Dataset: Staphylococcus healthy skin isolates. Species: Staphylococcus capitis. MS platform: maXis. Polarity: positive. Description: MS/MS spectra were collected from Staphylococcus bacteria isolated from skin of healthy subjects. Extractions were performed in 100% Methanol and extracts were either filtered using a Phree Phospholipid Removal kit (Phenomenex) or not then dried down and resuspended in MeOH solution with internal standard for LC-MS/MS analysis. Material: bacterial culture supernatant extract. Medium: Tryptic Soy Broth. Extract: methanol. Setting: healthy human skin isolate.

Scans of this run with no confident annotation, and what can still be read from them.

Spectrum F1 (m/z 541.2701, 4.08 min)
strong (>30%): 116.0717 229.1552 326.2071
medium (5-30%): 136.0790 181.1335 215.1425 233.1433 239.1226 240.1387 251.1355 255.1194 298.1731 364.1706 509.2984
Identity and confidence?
Small ions: 116.0717 C5H10NO2+. Ranked ion formulas (unconfirmed): C21H41N4O12+ (score 0.09, explains 88%). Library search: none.

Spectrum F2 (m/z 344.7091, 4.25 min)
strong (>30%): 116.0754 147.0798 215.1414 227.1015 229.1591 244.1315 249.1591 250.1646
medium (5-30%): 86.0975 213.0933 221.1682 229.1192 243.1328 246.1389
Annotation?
Small ions: 86.0975 C5H12N+. Possible markers: 86.0975 (leucine or isoleucine immonium). Formula: undetermined. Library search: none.

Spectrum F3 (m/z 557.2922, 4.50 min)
strong (>30%): 295.1602 [C10H23N4O6+] 360.1898 [C19H26N3O4+ (C10H15NO3 lost)]
medium (5-30%): 177.1739 187.1071 [C8H15N2O3+] 193.1302 [C6H17N4O3+] 214.0704 [C9H12NO5+] 229.1497 246.1160 263.1433 [C19H19O+] 284.1171 [C19H14N3+] 296.1703 [C12H26NO7+] 336.1382 527.3334 557.2971 [precursor]
Best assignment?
C29H41N4O7+; most likely C29H40N4O7 as [M+H]+. No structure assigned. This scan alone may not settle the call.

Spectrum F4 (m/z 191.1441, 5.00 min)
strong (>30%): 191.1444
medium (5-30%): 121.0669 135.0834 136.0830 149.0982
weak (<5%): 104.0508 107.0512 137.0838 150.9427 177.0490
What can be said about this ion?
Best ion formula, uncertain: C13H19O+. This scan alone may not settle the call.

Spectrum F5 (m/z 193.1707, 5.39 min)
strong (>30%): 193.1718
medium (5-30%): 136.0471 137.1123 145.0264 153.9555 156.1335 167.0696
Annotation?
Best ion formula, uncertain: C12H21N2+. This scan alone may not settle the call.

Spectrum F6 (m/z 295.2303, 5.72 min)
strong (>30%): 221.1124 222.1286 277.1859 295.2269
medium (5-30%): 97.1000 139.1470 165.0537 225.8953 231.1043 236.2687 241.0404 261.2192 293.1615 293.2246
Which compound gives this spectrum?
Formula: undetermined. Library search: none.

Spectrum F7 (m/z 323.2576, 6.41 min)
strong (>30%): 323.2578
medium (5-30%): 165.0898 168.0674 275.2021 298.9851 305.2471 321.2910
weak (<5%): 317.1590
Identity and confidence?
Best ion formula, uncertain: C20H35O3+.

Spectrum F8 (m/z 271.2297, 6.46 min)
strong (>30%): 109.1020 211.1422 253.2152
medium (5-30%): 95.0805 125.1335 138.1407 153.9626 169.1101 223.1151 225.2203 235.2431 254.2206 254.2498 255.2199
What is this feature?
Small ions: 125.1335 C9H17+, 109.1020 C8H13+. Formula: undetermined. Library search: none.

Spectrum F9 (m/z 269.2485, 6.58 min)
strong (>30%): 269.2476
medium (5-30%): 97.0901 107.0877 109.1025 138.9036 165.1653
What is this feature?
Best ion formula, uncertain: C17H33O2+.

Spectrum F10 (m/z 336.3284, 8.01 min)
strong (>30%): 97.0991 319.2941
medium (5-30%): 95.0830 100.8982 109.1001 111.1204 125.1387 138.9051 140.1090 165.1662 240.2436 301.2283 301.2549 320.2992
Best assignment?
Small ions: 97.0991 C7H13+. Formula: undetermined. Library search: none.

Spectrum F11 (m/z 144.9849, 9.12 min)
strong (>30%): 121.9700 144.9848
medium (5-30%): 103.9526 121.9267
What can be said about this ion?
Likely inorganic or metal-containing ion. This scan alone may not settle the call.
